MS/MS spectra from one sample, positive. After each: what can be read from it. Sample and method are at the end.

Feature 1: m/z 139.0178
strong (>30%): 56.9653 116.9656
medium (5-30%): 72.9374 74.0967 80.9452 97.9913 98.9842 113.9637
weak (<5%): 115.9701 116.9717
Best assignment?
Reads as inorganic or metal-containing ion. RT = 111 s

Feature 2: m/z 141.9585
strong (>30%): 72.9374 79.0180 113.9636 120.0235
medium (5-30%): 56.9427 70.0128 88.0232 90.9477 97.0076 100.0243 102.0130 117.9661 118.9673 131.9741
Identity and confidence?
Reads as inorganic or metal-containing ion. A better scan would help confirm this. RT = 113 s

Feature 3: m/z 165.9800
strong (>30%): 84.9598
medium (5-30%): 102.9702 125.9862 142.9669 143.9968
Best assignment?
Reads as inorganic or metal-containing ion. RT = 113 s

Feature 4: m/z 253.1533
strong (>30%): 70.0652 [C4H8N+] 89.0597 116.0706 [C5H10NO2+] 134.0963 [C9H12N+] 151.1231 [C9H15N2+] 178.0861 [C10H12NO2+] 231.0152 253.1543 [C13H21N2O3+ precursor]
medium (5-30%): 59.0496 [C3H7O+] 80.0496 [C5H6N+] 133.0857 208.9837 229.9280 235.1437 [C13H19N2O2+]
What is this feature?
Best ion formula, uncertain: C13H21N2O3+. RT = 114 s

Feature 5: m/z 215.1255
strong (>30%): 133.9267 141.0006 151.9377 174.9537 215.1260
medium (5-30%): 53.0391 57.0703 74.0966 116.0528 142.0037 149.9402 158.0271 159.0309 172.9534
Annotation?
Fragments with one fitting formula: 74.0966 C4H12N+, 57.0703 C4H9+. No formula scored well. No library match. RT = 115 s

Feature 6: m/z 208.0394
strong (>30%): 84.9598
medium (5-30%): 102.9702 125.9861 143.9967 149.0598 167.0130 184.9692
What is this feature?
Reads as inorganic or metal-containing ion. RT = 116 s

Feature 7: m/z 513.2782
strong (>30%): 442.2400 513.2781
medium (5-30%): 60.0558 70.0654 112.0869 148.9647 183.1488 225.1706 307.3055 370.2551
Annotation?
Fragments with one fitting formula: 112.0869 C5H10N3+, 70.0654 C4H8N+. No formula scored well. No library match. RT = 116 s

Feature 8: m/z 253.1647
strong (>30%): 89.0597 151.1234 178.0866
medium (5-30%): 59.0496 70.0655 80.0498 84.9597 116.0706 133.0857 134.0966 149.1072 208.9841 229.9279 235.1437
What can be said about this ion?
Fragments with one fitting formula: 151.1234 C9H15N2+, 149.1072 C9H13N2+, 134.0966 C9H12N+, 133.0857 C6H13O3+, 116.0706 C5H10NO2+, 89.0597 C4H9O2+, 80.0498 C5H6N+, 70.0655 C4H8N+, 59.0496 C3H7O+. No formula scored well. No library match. RT = 117 s

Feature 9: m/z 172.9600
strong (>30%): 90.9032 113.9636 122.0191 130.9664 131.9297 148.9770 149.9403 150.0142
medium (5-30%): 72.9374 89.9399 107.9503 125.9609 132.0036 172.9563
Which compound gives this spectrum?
Reads as inorganic or metal-containing ion. RT = 118 s

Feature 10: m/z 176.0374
strong (>30%): 88.0216 [C3H6NS+] 134.0269 [C4H8NO2S+]
medium (5-30%): 55.9349 106.9917 125.0024 128.9508 130.0322 [C5H8NOS+] 133.9270 135.9454 146.9612 151.9380
weak (<5%): 92.9004 153.9557 169.9773
Which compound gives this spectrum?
[M+H]+ of C6H9NO3S; best candidate, uncertain: CC(=O)N1CSCC1C(=O)O. Likely class: Carboxylic acids and derivatives. RT = 119 s.
Candidates for C6H9NO3S [M+H]+, with the chance of each: 0.68 CC(=O)N1CSCC1C(=O)O; 0.07 N-Acetyl-thiaproline, CC(=O)N1CCSC1C(=O)O; 0.25 other

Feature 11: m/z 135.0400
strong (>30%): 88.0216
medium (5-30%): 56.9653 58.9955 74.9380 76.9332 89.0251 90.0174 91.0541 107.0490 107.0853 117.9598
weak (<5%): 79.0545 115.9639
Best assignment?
No formula scored well. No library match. RT = 119 s

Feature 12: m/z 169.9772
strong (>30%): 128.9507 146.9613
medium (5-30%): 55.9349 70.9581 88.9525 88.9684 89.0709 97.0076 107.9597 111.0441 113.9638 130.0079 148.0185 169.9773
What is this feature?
Reads as inorganic or metal-containing ion. RT = 120 s

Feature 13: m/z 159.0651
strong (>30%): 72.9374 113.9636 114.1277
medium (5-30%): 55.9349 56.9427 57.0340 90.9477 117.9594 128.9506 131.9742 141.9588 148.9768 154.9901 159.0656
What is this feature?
Best ion formula, uncertain: C7H11O4+. This spectrum alone may not be enough to confirm it. Much of the strong signal is not assigned to this ion. RT = 122 s

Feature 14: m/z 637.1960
strong (>30%): 86.0965 [C5H12N+]
medium (5-30%): 112.1123 [C7H14N+] 122.0270 [C3H8NO2S+] 143.1178 [C7H15N2O+] 171.0766 [C7H11N2O3+] 173.0551 [C6H9N2O4+] 177.9993 184.0601 [C8H10NO4+] 195.0261 199.0715 [C8H11N2O4+] 227.0668 235.1109 352.0624
weak (<5%): 637.1942 [C23H37N6O11S2+ precursor]
What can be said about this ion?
C23H37N6O11S2+; most likely C23H36N6O11S2 as [M+H]+. No structure assigned. RT = 123 s

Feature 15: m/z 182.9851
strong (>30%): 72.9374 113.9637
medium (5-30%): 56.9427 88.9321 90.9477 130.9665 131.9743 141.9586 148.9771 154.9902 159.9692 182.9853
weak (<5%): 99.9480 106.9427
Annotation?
Reads as inorganic or metal-containing ion. RT = 124 s

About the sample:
Organism or sample type: Mus musculus
Mass spectrometer: Q Exactive
Treatment: control (no sleep deprivation)
Health: healthy
Material: serum
Extract: methanol-water (4:1)
Method: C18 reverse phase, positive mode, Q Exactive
Strain: C57BL/6N
Dataset: ONR Primary - plasma
